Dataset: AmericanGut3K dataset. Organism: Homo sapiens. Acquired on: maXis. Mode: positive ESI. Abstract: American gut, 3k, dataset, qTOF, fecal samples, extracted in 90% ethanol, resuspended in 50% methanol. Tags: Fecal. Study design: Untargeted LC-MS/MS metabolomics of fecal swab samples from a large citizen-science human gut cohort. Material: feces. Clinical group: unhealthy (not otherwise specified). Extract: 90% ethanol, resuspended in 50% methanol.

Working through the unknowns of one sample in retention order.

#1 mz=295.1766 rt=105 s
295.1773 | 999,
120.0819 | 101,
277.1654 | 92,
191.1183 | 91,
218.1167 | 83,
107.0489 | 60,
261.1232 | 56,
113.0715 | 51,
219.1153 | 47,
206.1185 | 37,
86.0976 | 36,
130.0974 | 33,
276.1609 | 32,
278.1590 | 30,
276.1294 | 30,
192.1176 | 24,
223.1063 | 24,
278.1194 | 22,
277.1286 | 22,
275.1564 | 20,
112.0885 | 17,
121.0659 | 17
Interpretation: Losses from the precursor: H2O to 277.1654. Fragments with one fitting formula: 130.0974 C5H12N3O+, 113.0715 C5H9N2O+. Formula: undetermined. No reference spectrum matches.

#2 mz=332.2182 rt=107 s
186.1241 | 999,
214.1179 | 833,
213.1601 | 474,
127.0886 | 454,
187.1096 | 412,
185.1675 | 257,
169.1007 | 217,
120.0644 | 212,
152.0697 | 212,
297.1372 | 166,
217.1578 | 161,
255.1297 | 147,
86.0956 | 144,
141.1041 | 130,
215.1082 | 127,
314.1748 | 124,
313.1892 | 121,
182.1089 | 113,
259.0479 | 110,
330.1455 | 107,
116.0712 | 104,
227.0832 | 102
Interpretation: Ion formula probably C15H30N3O5+.
Annotated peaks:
  217.1578: C13H19N3+•
  214.1179: C9H16N3O3+ loss of C6H14O2
  213.1601: C11H21N2O2+ loss of C4H9NO3
  186.1241: C8H16N3O2+ loss of C7H14O3
  182.1089: C14H14+•
  169.1007: C13H13+ loss of C2H17N3O5
  152.0697: C8H10NO2+ loss of C7H20N2O3
  116.0712: C5H10NO2+
  86.0956: C5H12N+

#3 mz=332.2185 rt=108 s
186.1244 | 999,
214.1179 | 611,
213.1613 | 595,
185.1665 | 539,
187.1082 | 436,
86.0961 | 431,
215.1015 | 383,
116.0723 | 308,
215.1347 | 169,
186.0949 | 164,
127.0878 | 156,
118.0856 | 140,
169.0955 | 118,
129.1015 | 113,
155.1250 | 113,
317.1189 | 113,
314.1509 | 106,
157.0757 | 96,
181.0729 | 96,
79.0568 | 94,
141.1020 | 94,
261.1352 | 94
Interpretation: Ion formula probably C15H30N3O5+. This spectrum alone may not be enough to confirm it.

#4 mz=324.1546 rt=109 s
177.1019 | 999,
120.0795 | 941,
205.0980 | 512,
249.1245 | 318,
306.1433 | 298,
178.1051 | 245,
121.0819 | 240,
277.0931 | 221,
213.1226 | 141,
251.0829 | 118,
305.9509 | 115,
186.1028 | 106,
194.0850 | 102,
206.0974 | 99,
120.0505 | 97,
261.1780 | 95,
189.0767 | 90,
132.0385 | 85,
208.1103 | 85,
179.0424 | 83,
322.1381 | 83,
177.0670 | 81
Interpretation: Ion formula probably C15H22N3O5+. A better scan would help confirm this.

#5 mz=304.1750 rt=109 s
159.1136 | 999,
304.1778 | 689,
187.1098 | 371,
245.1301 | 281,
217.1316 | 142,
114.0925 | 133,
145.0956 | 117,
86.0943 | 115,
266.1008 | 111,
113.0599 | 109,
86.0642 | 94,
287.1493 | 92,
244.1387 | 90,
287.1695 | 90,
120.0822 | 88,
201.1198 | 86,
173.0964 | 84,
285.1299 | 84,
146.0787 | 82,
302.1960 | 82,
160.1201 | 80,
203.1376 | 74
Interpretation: Fragments with one fitting formula: 113.0599 C6H9O2+. Formula: undetermined. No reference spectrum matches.

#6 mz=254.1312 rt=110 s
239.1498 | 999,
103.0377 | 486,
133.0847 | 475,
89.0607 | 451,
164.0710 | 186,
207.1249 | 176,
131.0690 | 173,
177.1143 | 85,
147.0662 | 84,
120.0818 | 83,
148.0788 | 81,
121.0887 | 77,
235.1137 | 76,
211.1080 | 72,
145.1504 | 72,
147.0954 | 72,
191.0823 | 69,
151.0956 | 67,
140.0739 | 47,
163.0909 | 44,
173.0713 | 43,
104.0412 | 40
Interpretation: Probably not a sample metabolite as such: magnesium adduct ion, MgC8H21N3O3Na+.

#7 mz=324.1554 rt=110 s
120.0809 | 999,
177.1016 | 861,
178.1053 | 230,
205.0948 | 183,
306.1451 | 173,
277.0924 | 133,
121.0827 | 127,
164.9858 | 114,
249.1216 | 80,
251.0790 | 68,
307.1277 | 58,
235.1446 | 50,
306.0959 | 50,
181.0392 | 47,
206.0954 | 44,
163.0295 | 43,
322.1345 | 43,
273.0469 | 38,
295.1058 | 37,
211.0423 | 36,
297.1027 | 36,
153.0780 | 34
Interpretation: Ion C15H22N3O5+, likely [M+H]+ of C15H21N3O5; structure open.
Annotated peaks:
  307.1277: C15H19N2O5+ loss of NH3
  306.1451: C15H20N3O4+ loss of H2O
  235.1446: C13H19N2O2+ loss of C2H3NO3
  177.1016: C10H13N2O+ loss of C5H9NO4
  120.0809: C8H10N+
Candidates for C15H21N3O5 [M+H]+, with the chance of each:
  0.20 Gly-Phe-Thr, CC(O)C(NC(=O)C(Cc1ccccc1)NC(=O)CN)C(=O)O
  0.08 Phe-Gly-Thr, CC(O)C(NC(=O)CNC(=O)C(N)Cc1ccccc1)C(=O)O
  0.72 other

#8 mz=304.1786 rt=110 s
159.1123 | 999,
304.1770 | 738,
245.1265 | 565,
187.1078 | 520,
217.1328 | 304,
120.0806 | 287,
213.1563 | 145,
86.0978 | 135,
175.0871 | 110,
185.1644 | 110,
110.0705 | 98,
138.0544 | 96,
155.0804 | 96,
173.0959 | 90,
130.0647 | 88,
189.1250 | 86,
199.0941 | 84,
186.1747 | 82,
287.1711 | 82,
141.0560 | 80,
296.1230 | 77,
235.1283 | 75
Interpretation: Fragments with one fitting formula: 130.0647 C9H8N+, 120.0806 C8H10N+. Possible markers: 120.0806 (phenylalanine immonium). Formula: undetermined. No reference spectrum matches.

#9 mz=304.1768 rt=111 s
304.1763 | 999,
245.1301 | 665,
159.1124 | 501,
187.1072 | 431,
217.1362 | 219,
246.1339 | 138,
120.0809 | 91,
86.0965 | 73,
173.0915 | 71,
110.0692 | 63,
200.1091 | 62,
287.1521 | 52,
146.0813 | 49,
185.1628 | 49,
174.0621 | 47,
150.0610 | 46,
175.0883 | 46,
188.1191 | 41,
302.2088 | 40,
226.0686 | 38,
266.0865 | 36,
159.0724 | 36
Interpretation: Fragments with one fitting formula: 146.0813 C6H12NO3+, 120.0809 C8H10N+, 86.0965 C5H12N+. Formula: undetermined. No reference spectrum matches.

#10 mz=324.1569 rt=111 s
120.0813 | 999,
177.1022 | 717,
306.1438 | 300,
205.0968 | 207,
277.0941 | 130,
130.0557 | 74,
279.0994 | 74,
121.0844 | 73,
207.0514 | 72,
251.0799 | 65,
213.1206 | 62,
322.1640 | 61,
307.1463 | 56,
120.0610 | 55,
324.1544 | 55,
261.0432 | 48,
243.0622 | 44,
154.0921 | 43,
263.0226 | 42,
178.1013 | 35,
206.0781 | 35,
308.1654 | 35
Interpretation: [M+H]+ of C15H21N3O5; a weak lead is Gly-Phe-Thr, CC(O)C(NC(=O)C(Cc1ccccc1)NC(=O)CN)C(=O)O or something close to it.
Annotated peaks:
  324.1544: precursor
  306.1438: C15H20N3O4+ loss of H2O
  277.0941: C14H15NO5+•
  205.0968: C11H13N2O2+ loss of C4H9NO3
  177.1022: C10H13N2O+ loss of C5H9NO4
  120.0813: C8H10N+
Candidates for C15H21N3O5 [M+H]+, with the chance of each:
  0.54 Gly-Phe-Thr, CC(O)C(NC(=O)C(Cc1ccccc1)NC(=O)CN)C(=O)O
  0.05 Phe-Gly-Thr, CC(O)C(NC(=O)CNC(=O)C(N)Cc1ccccc1)C(=O)O
  0.41 other

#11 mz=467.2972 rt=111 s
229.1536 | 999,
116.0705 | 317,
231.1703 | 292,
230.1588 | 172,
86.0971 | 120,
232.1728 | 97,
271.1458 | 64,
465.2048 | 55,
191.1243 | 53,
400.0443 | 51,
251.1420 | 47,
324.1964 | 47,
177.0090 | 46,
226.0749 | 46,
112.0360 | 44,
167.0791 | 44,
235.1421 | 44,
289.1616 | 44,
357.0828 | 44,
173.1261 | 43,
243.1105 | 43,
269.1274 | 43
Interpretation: Fragments with one fitting formula: 116.0705 C5H10NO2+, 86.0971 C5H12N+. Formula: undetermined. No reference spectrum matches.

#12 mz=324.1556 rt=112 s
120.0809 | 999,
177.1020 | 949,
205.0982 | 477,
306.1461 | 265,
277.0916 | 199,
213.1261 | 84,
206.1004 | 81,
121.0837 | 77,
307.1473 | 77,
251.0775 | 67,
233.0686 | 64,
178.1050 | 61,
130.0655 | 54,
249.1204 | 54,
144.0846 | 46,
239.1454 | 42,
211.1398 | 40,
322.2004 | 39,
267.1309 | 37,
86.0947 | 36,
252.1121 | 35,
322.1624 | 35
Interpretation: [M+H]+ of C15H21N3O5; a weak lead is Gly-Phe-Thr, CC(O)C(NC(=O)C(Cc1ccccc1)NC(=O)CN)C(=O)O or something close to it.
Annotated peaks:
  306.1461: C15H20N3O4+ loss of H2O
  205.0982: C11H13N2O2+ loss of C4H9NO3
  177.1020: C10H13N2O+ loss of C5H9NO4
  130.0655: C9H8N+ loss of C6H14N2O5
  120.0809: C8H10N+
Candidates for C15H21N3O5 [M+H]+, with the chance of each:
  0.55 Gly-Phe-Thr, CC(O)C(NC(=O)C(Cc1ccccc1)NC(=O)CN)C(=O)O
  0.05 Phe-Gly-Thr, CC(O)C(NC(=O)CNC(=O)C(N)Cc1ccccc1)C(=O)O
  0.40 other

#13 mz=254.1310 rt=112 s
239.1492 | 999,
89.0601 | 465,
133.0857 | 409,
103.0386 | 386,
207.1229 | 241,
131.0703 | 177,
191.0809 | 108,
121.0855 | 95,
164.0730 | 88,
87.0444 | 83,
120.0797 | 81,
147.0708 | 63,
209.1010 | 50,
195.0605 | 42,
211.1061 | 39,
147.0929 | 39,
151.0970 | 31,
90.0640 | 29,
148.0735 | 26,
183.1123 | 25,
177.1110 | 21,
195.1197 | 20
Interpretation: Formula: undetermined. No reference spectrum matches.

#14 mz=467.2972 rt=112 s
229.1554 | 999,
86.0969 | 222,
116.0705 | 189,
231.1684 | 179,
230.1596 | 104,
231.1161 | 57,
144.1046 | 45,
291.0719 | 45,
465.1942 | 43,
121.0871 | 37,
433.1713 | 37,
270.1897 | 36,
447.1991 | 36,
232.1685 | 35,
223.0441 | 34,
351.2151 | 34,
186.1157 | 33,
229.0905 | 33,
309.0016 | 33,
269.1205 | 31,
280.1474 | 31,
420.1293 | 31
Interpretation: Fragments with one fitting formula: 116.0705 C5H10NO2+, 86.0969 C5H12N+. Possible markers: 86.0969 (leucine or isoleucine immonium). Formula: undetermined. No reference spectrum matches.

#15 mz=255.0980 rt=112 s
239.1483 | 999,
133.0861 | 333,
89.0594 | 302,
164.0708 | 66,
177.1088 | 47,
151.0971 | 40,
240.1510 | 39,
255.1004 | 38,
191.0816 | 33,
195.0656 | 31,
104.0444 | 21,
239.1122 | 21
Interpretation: Ion formula probably C11H15N2O5+. Another ion of the same compound would help confirm this. Much of the strong signal is not assigned to this ion.

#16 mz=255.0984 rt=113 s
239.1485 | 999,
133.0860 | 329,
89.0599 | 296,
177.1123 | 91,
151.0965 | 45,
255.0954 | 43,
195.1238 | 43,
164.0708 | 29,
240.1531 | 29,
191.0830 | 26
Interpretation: Fragments with one fitting formula: 133.0860 C6H13O3+, 89.0599 C4H9O2+. Possible markers: 133.0860 (polyethylene glycol unit), 89.0599 (polyethylene glycol unit). Formula: undetermined. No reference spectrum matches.

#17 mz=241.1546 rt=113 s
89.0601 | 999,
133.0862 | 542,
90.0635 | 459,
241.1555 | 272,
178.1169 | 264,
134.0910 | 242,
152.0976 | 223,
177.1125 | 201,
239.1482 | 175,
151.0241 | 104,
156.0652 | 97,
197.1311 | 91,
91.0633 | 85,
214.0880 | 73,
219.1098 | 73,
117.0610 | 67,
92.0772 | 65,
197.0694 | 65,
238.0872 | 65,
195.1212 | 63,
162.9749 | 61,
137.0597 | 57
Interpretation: Fragments with one fitting formula: 133.0862 C6H13O3+, 89.0601 C4H9O2+. Possible markers: 133.0862 (polyethylene glycol unit), 89.0601 (polyethylene glycol unit). Formula: undetermined. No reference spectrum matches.

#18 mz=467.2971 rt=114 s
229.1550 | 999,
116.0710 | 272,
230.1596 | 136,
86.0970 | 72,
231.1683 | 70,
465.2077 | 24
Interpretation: Fragments with one fitting formula: 116.0710 C5H10NO2+, 86.0970 C5H12N+. Formula: undetermined. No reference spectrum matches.

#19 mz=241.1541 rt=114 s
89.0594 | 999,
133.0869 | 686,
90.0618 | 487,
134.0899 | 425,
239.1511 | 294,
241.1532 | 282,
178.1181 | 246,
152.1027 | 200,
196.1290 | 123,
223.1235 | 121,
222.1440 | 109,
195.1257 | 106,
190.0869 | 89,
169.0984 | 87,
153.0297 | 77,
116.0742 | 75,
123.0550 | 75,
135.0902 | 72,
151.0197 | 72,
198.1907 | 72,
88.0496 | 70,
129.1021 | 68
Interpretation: Ion formula probably C12H21N2O3+. A better scan would help confirm this.

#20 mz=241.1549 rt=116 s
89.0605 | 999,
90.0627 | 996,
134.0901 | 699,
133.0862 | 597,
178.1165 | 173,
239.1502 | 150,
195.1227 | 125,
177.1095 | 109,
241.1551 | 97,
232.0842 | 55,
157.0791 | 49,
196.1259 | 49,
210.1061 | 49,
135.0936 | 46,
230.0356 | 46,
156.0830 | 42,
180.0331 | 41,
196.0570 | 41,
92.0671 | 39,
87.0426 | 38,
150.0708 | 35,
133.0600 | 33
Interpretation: Fragments with one fitting formula: 133.0862 C6H13O3+, 89.0605 C4H9O2+. Possible markers: 133.0862 (polyethylene glycol unit), 89.0605 (polyethylene glycol unit). Formula: undetermined. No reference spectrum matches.

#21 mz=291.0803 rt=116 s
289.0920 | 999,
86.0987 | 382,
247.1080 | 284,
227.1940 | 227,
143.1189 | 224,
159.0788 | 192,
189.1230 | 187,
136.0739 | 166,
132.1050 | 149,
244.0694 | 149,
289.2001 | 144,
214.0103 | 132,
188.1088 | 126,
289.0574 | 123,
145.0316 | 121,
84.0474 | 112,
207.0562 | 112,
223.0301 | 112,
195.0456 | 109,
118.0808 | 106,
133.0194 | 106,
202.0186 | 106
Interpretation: Formula: undetermined. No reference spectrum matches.

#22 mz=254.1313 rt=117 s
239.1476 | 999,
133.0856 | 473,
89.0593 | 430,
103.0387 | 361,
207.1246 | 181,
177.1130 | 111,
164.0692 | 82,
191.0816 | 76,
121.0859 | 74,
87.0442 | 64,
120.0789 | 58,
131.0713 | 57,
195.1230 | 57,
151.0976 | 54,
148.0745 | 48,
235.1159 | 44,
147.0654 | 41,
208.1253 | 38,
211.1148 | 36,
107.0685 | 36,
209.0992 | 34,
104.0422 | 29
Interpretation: Formula: undetermined. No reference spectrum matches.
